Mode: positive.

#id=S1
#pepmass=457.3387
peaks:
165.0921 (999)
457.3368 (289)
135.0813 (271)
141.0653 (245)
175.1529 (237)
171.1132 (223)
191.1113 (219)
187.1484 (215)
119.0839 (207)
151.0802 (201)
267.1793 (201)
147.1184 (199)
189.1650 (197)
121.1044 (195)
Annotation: By mass alone: 135.0813 C9H11O+. Elutes at 8.1 min.

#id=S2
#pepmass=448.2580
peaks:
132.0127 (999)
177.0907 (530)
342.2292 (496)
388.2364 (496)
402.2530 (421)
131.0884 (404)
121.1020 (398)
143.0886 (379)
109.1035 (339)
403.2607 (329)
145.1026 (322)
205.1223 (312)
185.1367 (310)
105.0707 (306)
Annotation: Mass differences fit CH2O2 to 402.2530, C2H4O2 to 388.2364. By mass alone: 121.1020 C9H13+, 105.0707 C8H9+. Elutes at 8.3 min.

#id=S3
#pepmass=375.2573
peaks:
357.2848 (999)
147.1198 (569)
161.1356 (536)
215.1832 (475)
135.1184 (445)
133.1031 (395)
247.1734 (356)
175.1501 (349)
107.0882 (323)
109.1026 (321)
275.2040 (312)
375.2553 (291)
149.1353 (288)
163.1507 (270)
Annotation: No confident match or formula. Elutes at 8.4 min.

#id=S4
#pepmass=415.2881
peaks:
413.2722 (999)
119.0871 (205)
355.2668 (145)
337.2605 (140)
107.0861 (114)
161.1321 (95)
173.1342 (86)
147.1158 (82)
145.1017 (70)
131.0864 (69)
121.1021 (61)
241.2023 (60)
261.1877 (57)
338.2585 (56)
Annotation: Ion formula probably C23H43O4S+. Elutes at 8.5 min.

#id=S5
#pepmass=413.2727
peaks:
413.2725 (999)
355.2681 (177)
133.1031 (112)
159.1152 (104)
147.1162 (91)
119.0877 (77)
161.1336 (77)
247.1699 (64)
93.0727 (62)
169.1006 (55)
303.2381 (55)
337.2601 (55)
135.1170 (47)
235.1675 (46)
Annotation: By mass alone: 169.1006 C13H13+, 147.1162 C11H15+, 135.1170 C10H15+. Elutes at 8.5 min.

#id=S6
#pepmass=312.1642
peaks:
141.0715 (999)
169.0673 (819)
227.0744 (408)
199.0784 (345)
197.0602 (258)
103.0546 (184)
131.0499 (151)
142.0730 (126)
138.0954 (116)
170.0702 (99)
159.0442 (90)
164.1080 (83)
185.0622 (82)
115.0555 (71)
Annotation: Ion formula probably C16H26NO3S+. Elutes at 8.6 min.
Peak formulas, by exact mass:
- 103.0546 C8H7+
- 131.0499 C9H7O+ (C7H19NO2S lost)
- 141.0715 C8H13S+ (C8H13NO3 lost)
- 159.0442 C10H7O2+ (C6H19NOS lost)
- 169.0673 C9H13OS+ (C7H13NO2 lost)
- 185.0622 C9H13O2S+ (C7H13NO lost)
- 199.0784 C10H15O2S+ (C6H11NO lost)
- 227.0744 C11H15O3S+ (C5H11N lost)

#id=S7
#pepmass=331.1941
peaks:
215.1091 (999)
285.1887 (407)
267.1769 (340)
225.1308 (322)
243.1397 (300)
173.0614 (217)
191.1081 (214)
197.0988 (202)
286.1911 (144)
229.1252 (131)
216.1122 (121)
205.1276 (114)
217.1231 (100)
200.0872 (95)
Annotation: Mass differences fit CH2O2 to 285.1887, CH2O2 + H2O to 267.1769. Formula candidates: C17H31O4S+ 0.38. Elutes at 8.7 min.

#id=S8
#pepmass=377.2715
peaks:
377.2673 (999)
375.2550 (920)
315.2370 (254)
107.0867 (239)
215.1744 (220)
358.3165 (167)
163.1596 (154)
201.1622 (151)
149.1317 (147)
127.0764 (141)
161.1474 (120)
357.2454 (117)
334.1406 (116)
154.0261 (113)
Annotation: Ion formula probably C23H37O4+. This scan alone may not settle the call. Elutes at 8.7 min.

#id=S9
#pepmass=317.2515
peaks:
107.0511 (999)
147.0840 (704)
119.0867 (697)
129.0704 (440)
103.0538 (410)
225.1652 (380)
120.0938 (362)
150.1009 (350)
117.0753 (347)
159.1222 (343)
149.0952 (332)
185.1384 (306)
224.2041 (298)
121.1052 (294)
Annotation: By mass alone: 103.0538 C8H7+. Elutes at 8.8 min.

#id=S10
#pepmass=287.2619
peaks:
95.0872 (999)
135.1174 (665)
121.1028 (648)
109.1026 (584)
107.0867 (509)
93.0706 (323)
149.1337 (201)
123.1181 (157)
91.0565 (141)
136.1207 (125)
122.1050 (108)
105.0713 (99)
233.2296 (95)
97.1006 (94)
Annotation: No annotation. Elutes at 9.1 min.

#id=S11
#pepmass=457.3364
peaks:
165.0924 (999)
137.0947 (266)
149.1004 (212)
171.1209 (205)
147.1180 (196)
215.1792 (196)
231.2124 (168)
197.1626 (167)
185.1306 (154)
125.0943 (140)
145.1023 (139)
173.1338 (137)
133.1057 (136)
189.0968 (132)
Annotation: Unknown. Elutes at 9.4 min.

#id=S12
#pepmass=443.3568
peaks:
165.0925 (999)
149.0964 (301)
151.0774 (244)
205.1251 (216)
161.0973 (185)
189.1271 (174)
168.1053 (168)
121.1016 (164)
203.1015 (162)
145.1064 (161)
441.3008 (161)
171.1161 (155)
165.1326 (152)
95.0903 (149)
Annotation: By mass alone: 121.1016 C9H13+. Elutes at 9.4 min.

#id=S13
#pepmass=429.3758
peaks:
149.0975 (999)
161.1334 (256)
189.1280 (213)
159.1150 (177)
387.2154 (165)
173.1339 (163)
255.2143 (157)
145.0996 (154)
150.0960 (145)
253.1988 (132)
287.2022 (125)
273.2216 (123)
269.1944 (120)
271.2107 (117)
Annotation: Ion formula probably C29H49O2+. Another ion of the same compound would help confirm this. Elutes at 9.5 min.

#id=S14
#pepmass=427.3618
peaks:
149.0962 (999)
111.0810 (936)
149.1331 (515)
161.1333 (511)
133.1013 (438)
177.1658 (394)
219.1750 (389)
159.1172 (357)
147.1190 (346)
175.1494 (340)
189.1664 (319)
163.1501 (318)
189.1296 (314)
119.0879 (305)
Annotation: By mass alone: 161.1333 C12H17+, 159.1172 C12H15+, 149.1331 C11H17+, 133.1013 C10H13+, 111.0810 C7H11O+. Elutes at 9.5 min.

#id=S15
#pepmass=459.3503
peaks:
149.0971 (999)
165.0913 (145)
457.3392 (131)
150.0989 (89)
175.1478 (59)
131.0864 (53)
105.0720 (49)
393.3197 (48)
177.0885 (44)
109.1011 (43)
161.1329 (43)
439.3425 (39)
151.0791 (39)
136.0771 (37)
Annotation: Ion formula probably C29H47O4+. This scan alone may not settle the call. Elutes at 9.8 min.
Peak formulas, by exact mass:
- 109.1011 C8H13+
- 131.0864 C10H11+
- 149.0971 C10H13O+
- 161.1329 C12H17+
- 165.0913 C10H13O2+
- 175.1478 C13H19+

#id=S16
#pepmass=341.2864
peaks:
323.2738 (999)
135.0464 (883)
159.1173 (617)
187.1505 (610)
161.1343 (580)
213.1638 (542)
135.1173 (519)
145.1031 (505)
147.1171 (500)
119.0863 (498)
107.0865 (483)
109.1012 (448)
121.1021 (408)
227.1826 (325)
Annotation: The ion is C24H37O+. Elutes at 9.9 min.

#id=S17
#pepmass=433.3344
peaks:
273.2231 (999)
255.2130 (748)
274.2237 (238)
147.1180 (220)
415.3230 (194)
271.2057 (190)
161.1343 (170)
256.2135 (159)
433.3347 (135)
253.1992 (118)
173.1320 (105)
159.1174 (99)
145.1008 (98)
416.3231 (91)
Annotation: The ion is C27H45O4+. This scan alone may not settle the call. Elutes at 9.9 min.

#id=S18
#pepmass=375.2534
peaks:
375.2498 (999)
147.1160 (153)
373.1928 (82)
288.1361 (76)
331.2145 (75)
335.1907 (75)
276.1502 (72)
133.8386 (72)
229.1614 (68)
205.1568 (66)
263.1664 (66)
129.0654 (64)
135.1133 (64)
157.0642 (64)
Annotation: Ion formula probably C23H35O4+. Elutes at 10.1 min.

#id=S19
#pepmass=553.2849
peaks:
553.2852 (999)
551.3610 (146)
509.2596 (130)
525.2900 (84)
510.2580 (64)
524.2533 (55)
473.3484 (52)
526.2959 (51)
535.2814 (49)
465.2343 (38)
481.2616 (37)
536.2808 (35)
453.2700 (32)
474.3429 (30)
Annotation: Mass differences fit CO to 525.2900. Elutes at 10.2 min.

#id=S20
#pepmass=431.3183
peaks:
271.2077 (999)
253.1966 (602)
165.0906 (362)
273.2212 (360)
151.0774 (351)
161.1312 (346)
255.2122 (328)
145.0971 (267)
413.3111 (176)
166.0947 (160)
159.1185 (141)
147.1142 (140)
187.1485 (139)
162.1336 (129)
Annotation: Ion formula probably C27H43O4+. Elutes at 10.3 min.

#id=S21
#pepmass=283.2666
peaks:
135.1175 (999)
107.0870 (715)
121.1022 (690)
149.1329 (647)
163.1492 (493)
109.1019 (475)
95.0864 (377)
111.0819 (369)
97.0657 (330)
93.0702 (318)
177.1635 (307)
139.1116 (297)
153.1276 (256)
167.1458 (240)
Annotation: No annotation. Elutes at 10.4 min.

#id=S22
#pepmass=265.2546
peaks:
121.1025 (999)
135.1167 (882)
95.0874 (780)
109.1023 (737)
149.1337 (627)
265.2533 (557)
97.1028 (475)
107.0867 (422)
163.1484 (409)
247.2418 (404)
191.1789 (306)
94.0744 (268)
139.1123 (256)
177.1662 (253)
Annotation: The ion is C18H33O+. This scan alone may not settle the call. Elutes at 10.4 min.

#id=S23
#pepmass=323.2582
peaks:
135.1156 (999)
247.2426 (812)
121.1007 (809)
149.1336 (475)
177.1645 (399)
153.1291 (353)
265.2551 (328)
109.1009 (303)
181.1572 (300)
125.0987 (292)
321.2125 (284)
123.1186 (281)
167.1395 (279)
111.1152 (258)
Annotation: The ion is C20H35O3+. This scan alone may not settle the call. Elutes at 10.4 min.

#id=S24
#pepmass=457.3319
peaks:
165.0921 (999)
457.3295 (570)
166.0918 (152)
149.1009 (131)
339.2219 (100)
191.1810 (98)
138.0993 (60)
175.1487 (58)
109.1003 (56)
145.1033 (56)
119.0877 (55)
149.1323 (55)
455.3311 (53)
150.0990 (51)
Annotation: Ion formula probably C29H45O4+. Elutes at 10.5 min.

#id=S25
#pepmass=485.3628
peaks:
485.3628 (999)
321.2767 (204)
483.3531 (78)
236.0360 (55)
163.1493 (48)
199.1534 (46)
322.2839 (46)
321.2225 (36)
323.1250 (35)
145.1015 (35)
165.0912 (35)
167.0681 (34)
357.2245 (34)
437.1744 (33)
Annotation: Ion formula probably C31H49O4+. This scan alone may not settle the call. Elutes at 10.5 min.

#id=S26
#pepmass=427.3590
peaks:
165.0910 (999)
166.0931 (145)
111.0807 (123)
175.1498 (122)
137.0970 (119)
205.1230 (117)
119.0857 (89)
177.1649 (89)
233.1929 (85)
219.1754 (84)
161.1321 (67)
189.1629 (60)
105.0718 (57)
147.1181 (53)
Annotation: Ion formula probably C29H47O2+. Class: Prenol lipids. Elutes at 10.5 min.
Structure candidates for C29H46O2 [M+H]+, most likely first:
- CC(C)=CCCC(C)=CCCC(C)CCCC1(C)CCc2c(C)c(O)c(C)c(C)c2O1, p=45%
- CC(C)=CCCC(C)=CCCC(C)=CCCC(C)CCc1c(C)c(O)c(C)c(C)c1O, p=4%
- other, p=51%
Peak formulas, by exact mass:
- 111.0807 C7H11O+
- 119.0857 C9H11+
- 137.0970 C9H13O+
- 161.1321 C12H17+
- 165.0910 C10H13O2+
- 189.1629 C14H21+
- 205.1230 C13H17O2+
- 219.1754 C15H23O+

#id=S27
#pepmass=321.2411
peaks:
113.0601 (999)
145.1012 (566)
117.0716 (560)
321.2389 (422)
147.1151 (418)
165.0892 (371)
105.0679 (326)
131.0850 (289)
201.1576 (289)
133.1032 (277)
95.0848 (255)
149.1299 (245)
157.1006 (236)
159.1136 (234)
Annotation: The ion is C20H33O3+. This scan alone may not settle the call. Elutes at 10.6 min.

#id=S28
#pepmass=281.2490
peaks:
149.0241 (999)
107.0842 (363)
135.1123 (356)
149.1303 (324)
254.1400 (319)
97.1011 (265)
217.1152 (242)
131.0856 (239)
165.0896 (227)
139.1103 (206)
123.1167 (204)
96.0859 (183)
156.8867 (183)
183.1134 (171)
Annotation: Ion formula probably C18H33O2+. This scan alone may not settle the call. Some main peaks are unassigned, so the spectrum may be mixed. Elutes at 10.6 min.

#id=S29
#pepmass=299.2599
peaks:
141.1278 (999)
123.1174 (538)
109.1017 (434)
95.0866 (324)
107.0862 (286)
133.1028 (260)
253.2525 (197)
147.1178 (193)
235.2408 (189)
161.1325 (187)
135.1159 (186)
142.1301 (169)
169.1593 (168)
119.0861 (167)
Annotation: [M+H]+ of C18H34O3; best candidate, uncertain: 10-Oxooctadecanoic acid, CCCCCCCCC(=O)CCCCCCCCC(=O)O. Class: Fatty Acyls. Elutes at 10.7 min.
Structure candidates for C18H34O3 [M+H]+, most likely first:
- 10-Oxooctadecanoic acid, CCCCCCCCC(=O)CCCCCCCCC(=O)O, p=63%
- FA 18:1+1O, CCCCCCCCC1OC1CCCCCCCC(=O)O, p=4%
- other, p=33%
Peak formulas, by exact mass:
- 95.0866 C7H11+
- 107.0862 C8H11+ (C10H24O3 lost)
- 109.1017 C8H13+ (C10H22O3 lost)
- 119.0861 C9H11+ (C9H24O3 lost)
- 123.1174 C9H15+ (C9H20O3 lost)
- 135.1159 C10H15+ (C8H20O3 lost)
- 141.1278 C9H17O+ (C9H18O2 lost)
- 161.1325 C12H17+ (C6H18O3 lost)
- 169.1593 C11H21O+ (C7H14O2 lost)
- 235.2408 C17H31+ (CH2O2 + H2O lost)
- 253.2525 C17H33O+ (CH2O2 lost)

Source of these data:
Listed for the study as a whole: Homo sapiens, Rattus norvegicus
Instrument: maXis
Preparation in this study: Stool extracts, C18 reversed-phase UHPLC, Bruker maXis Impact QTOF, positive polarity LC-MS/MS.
Material: stool
Method: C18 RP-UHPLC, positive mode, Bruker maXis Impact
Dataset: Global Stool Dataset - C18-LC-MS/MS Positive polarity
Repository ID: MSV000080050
